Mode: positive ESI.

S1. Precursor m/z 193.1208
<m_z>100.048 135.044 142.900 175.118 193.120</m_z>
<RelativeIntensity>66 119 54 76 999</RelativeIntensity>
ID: Tentative composition C12H17O2+. Retention time: 5.0 min.

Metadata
Source: Homo sapiens
Mass spectrometer: maXis
Study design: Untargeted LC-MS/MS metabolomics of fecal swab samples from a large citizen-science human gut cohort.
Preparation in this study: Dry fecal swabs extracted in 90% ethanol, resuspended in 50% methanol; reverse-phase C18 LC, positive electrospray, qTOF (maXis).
Clinical group: unhealthy (not otherwise specified)
Extract: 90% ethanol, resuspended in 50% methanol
Material: feces
Data set: AmericanGut3K dataset
Accession: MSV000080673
